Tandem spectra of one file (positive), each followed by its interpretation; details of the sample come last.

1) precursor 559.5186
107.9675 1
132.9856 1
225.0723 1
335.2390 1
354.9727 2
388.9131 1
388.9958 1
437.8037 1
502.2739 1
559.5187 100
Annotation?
Composition C34H68N2NaO2+; not identified further. Another ion of the same compound would help confirm this. It comes off at 854 s.

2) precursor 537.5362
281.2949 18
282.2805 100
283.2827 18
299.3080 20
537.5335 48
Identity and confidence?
Likely formula C34H68N2O2 ([M+H]+, ion C34H69N2O2+). This scan alone may not settle the call. It comes off at 856 s.
Chance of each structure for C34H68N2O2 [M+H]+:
- N-[2-(hexadecanoylamino)ethyl]hexadecanamide, CCCCCCCCCCCCCCCC(=O)NCCNC(=O)CCCCCCCCCCCCCCC 0.45
- something else 0.55

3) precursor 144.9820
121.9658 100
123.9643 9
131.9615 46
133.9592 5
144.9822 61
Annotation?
Reads as inorganic or metal-containing ion. It comes off at 857 s.

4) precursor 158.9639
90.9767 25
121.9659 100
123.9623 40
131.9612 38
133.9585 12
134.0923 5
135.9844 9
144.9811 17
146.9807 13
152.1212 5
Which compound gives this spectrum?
Reads as inorganic or metal-containing ion. It comes off at 867 s.

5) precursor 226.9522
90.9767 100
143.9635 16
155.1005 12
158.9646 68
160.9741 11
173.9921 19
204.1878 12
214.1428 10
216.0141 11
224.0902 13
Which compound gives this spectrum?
Reads as salt cluster ion (C3H3O6Na4+). This scan alone may not settle the call. It comes off at 870 s.

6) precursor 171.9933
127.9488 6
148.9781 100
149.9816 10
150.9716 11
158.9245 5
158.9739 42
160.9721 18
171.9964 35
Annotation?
Reads as inorganic or metal-containing ion. It comes off at 875 s.

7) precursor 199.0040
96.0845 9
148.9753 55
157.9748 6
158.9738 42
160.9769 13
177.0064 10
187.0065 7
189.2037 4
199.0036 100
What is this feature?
Reads as inorganic or metal-containing ion. This scan alone may not settle the call. It comes off at 875 s.

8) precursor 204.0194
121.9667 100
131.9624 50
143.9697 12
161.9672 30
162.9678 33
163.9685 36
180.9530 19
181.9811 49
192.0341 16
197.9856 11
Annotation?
Reads as inorganic or metal-containing ion. This scan alone may not settle the call. It comes off at 879 s.

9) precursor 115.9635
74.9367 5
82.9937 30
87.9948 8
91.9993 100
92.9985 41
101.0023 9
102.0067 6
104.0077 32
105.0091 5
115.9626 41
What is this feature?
Reads as inorganic or metal-containing ion. This scan alone may not settle the call. It comes off at 881 s.

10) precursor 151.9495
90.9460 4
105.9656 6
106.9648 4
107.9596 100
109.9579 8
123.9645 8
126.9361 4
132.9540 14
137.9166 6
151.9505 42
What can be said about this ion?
Reads as inorganic or metal-containing ion. It comes off at 881 s.

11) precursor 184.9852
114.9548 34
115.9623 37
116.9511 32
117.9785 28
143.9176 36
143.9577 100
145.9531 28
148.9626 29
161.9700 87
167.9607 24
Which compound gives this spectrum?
Reads as inorganic or metal-containing ion. This scan alone may not settle the call. It comes off at 882 s.

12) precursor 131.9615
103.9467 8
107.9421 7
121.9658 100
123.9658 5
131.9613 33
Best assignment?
Reads as inorganic or metal-containing ion. This scan alone may not settle the call. It comes off at 882 s.

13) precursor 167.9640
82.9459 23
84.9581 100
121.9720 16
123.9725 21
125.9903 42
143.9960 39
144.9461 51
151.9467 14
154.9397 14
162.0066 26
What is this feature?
Reads as inorganic or metal-containing ion. This scan alone may not settle the call. It comes off at 883 s.

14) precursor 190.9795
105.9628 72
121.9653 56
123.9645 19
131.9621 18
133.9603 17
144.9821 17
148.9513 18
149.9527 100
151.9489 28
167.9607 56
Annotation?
Reads as inorganic or metal-containing ion. It comes off at 884 s.

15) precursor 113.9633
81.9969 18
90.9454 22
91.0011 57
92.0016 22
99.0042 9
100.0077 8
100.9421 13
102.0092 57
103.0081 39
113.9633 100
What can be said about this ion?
Reads as iron adduct ion (FeC2H4NO+). This scan alone may not settle the call. It comes off at 884 s.

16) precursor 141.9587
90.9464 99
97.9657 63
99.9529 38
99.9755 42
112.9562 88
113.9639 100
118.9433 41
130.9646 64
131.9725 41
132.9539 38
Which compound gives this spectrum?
Reads as inorganic or metal-containing ion. This scan alone may not settle the call. It comes off at 886 s.

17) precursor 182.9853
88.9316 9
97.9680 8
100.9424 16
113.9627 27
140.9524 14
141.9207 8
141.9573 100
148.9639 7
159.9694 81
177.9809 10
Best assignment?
Reads as inorganic or metal-containing ion. It comes off at 888 s.

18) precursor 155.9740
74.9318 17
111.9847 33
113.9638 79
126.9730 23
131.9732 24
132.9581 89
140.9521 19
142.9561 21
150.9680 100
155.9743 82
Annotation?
Reads as inorganic or metal-containing ion. It comes off at 888 s.

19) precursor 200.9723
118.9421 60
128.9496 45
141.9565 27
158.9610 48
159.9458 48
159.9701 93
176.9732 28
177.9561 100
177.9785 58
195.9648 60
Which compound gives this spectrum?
Reads as inorganic or metal-containing ion. It comes off at 890 s.

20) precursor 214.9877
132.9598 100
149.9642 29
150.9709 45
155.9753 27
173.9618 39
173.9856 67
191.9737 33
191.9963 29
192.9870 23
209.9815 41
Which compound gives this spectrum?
Reads as inorganic or metal-containing ion. It comes off at 893 s.

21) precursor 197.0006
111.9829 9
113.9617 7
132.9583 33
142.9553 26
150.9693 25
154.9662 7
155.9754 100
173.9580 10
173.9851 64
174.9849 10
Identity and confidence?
Reads as inorganic or metal-containing ion. It comes off at 896 s.

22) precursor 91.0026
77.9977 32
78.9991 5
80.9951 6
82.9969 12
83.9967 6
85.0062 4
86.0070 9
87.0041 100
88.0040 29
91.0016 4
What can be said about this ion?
Likely formula C2H2O4 ([M+H]+, ion C2H3O4+). Some main peaks are unassigned, so the spectrum may be mixed. It comes off at 900 s.

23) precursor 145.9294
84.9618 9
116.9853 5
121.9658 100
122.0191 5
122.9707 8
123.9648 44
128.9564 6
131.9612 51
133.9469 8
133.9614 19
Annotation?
Reads as inorganic or metal-containing ion. It comes off at 900 s.

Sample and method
Organism or sample type: Citrus sinensis
MS platform: maXis 4G
Study design: Leaf metabolomics of Valencia orange and Citron plants in relation to huanglongbing (HLB, citrus greening) infection. Healthy, symptomatic and asymptomatic infected leaves are compared in ethanol extracts.
Sample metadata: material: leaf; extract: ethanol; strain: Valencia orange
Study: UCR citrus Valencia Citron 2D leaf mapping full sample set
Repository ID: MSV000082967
